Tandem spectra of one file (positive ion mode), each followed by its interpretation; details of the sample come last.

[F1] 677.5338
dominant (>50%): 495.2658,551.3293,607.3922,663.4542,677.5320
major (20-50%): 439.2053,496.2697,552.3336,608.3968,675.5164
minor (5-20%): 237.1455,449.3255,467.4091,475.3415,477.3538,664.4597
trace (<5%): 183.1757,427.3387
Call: Best ion formula, uncertain: C39H74NaO7+. Some main peaks are unassigned, so the spectrum may be mixed. RT = 705 s

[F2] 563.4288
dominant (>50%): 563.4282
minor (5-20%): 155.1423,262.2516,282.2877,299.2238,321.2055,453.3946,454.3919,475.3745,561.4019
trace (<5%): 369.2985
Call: Best ion formula, uncertain: C32H60NaO6+. RT = 689 s

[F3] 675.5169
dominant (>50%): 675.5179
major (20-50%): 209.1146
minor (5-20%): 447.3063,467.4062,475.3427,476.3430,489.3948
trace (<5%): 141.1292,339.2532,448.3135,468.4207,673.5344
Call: Best ion formula, uncertain: C39H72NaO7+. A better scan would help confirm this. RT = 723 s

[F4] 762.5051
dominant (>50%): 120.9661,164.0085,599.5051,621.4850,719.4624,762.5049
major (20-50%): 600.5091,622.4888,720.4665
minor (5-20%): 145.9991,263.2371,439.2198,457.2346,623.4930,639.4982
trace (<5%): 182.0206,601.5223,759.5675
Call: Ion C41H74NNaO8P+, likely [M+Na]+ of C41H74NO8P; structure open. RT = 689 s

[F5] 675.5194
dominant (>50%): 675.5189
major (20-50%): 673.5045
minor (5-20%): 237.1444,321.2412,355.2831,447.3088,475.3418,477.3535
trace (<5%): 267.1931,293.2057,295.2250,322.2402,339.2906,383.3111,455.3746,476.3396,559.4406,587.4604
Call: Composition C39H72NaO7+; not identified further. A better scan would help confirm this. RT = 692 s

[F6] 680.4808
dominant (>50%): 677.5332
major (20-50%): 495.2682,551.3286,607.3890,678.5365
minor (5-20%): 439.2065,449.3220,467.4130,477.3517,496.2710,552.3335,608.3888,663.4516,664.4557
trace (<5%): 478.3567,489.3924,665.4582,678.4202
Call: Best ion formula, uncertain: C42H67NO4P+. Some main peaks are unassigned, so the spectrum may be mixed. RT = 709 s

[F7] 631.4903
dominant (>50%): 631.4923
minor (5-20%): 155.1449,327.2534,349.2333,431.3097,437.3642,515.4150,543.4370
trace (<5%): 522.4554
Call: Composition C37H68NaO6+; not identified further. A better scan would help confirm this. RT = 744 s

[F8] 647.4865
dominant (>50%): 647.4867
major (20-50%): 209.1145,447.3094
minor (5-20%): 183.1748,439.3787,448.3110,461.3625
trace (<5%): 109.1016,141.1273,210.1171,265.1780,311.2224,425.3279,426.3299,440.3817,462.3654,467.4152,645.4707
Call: Composition C37H68NaO7+; not identified further. Likely class: Glycerolipids. RT = 688 s.
Annotated peaks: 647.4867 precursor | 461.3625 C27H50NaO4+ | 447.3094 C25H44NaO5+ | 425.3279 C25H45O5+ | 311.2224 C18H31O4+ | 265.1780 C14H26NaO3+ | 183.1748 C12H23O+ | 141.1273 C9H17O+ | 109.1016 C8H13+

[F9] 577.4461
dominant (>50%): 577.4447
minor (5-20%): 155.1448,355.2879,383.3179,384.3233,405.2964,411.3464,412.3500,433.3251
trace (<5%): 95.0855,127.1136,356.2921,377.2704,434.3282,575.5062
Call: Best ion formula, uncertain: C33H62NaO6+. A better scan would help confirm this. RT = 696 s

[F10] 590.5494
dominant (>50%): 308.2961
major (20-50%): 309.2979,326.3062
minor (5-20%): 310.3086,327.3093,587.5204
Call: [M+H]+ of C38H71NO3; a weak lead is 2-[(9Z)-octadecenoylamino]ethyl (9Z)-octadecenoate, CCCCCCCCC=CCCCCCCCC(=O)NCCOC(=O)CCCCCCCC=CCCCCCCCC or something close to it. Likely class: Fatty Acyls. RT = 748 s.
Candidates for C38H71NO3 [M+H]+, with the chance of each: 2-[(9Z)-octadecenoylamino]ethyl (9Z)-octadecenoate, CCCCCCCCC=CCCCCCCCC(=O)NCCOC(=O)CCCCCCCC=CCCCCCCCC: 61% | not listed: 39%
Annotated peaks: 326.3062 C20H40NO2+ | 308.2961 C20H38NO+

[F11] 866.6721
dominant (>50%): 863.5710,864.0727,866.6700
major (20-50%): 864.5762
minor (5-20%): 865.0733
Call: Best ion formula, uncertain: C48H93NNaO10+. This ion alone may not settle the call. Some main peaks are unassigned, so the spectrum may be mixed. RT = 724 s

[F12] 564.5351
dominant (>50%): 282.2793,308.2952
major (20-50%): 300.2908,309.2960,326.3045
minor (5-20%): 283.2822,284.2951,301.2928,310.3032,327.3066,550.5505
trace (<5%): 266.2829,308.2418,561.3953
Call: Ion C36H70NO3+, likely [M+H]+ of C36H69NO3; structure open. Likely class: Fatty Acyls. RT = 746 s.
Candidates for C36H69NO3 [M+H]+, with the chance of each: CCCCCCCCC=CCCCCCCCC(=O)OCCNC(=O)CCCCCCCCCCCCCCC (in silico): 10% | CCCCCCCCC=CCCCCCCCC(=O)NCCOC(=O)CCCCCCCCCCCCCCC (in silico): 9% | N-hexadecanoyl-N-(2-hydroxyethyl)octadec-9-enamide, CCCCCCCCC=CCCCCCCCC(=O)N(CCO)C(=O)CCCCCCCCCCCCCCC: 5% | not listed: 76%
Annotated peaks: 308.2952 C20H38NO+ | 300.2908 C18H38NO2+ | 284.2951 C18H38NO+ | 282.2793 C18H36NO+

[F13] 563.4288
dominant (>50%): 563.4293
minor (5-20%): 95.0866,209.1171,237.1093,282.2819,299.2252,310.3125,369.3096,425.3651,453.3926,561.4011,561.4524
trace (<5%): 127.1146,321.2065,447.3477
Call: Composition C32H60NaO6+; not identified further. A better scan would help confirm this. RT = 688 s

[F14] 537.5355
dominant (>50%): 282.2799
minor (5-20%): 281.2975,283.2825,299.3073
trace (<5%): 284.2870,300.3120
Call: [M+H]+ of C34H68N2O2; a weak lead is N-[2-(hexadecanoylamino)ethyl]hexadecanamide, CCCCCCCCCCCCCCCC(=O)NCCNC(=O)CCCCCCCCCCCCCCC or something close to it. Likely class: Fatty Acyls. RT = 714 s.
Candidates for C34H68N2O2 [M+H]+, with the chance of each: N-[2-(hexadecanoylamino)ethyl]hexadecanamide, CCCCCCCCCCCCCCCC(=O)NCCNC(=O)CCCCCCCCCCCCCCC: 68% | not listed: 32%
Annotated peaks: 299.3073 C18H39N2O+ | 282.2799 C18H36NO+

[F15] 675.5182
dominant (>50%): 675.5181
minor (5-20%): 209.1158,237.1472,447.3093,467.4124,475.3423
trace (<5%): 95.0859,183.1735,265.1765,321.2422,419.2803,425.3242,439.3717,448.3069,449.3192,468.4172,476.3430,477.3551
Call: Best ion formula, uncertain: C39H72NaO7+. RT = 713 s.
Annotated peaks: 675.5181 precursor | 475.3423 C27H48NaO5+ | 467.4124 C29H55O4+ | 447.3093 C25H44NaO5+ | 425.3242 C23H46NaO5+ | 419.2803 C23H40NaO5+ | 321.2422 C18H34NaO3+ | 237.1472 C12H22NaO3+ | 209.1158 C10H18NaO3+ | 95.0859 C7H11+

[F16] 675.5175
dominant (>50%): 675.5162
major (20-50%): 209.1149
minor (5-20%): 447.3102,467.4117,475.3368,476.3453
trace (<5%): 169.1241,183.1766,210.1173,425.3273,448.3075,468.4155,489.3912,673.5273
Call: Best ion formula, uncertain: C39H72NaO7+. RT = 721 s.
Annotated peaks: 675.5162 precursor | 467.4117 C29H55O4+ | 447.3102 C25H44NaO5+ | 209.1149 C10H18NaO3+

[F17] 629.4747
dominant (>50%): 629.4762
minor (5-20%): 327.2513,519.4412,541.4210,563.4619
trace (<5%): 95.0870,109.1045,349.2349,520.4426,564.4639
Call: Best ion formula, uncertain: C37H66NaO6+. A better scan would help confirm this. RT = 713 s

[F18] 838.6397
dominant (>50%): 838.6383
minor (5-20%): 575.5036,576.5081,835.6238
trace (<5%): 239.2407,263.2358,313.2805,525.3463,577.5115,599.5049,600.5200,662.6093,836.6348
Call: Composition C46H89NNaO10+; not identified further. This ion alone may not settle the call. RT = 684 s

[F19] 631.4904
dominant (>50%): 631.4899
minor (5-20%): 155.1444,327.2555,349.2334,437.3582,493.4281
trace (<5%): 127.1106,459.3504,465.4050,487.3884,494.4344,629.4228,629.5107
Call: Composition C37H68NaO6+; not identified further. A better scan would help confirm this. RT = 743 s

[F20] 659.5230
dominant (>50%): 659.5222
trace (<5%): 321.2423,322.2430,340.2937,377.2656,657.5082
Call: Composition C39H72NaO6+; not identified further. RT = 688 s

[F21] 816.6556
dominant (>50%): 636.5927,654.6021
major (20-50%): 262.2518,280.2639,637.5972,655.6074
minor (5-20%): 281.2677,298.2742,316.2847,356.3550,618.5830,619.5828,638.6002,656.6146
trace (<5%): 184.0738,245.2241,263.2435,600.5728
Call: Composition C46H90NO10+; not identified further. RT = 682 s

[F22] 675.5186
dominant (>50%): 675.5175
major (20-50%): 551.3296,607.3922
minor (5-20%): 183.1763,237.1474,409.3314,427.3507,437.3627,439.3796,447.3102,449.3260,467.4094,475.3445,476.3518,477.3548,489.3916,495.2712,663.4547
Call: Best ion formula, uncertain: C39H72NaO7+. A better scan would help confirm this. RT = 704 s

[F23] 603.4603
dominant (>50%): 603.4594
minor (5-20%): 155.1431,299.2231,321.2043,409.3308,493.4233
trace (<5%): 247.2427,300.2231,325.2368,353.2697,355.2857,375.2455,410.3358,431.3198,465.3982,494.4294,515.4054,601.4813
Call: Best ion formula, uncertain: C35H64NaO6+. RT = 709 s.
Annotated peaks: 603.4594 precursor | 493.4233 C29H58NaO4+ | 409.3308 C23H46NaO4+ | 355.2857 C21H39O4+ | 353.2697 C21H37O4+ | 325.2368 C17H34NaO4+ | 321.2043 C17H30NaO4+ | 299.2231 C17H31O4+ | 247.2427 C18H31+ | 155.1431 C10H19O+

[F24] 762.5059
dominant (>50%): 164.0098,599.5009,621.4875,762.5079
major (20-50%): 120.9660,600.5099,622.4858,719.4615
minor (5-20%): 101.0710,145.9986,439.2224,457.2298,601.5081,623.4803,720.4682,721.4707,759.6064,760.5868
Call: Composition C41H74NNaO8P+; not identified further. RT = 730 s

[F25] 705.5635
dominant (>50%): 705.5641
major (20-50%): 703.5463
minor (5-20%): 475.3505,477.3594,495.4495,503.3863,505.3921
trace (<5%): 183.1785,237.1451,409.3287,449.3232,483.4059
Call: Best ion formula, uncertain: C41H78NaO7+. A better scan would help confirm this. RT = 746 s

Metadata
Source given for the study: food metagenome
Instrument: maXis
Sample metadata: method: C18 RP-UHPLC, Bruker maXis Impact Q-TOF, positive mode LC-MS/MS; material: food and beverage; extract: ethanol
Project: Global Foodomics dataset 3500
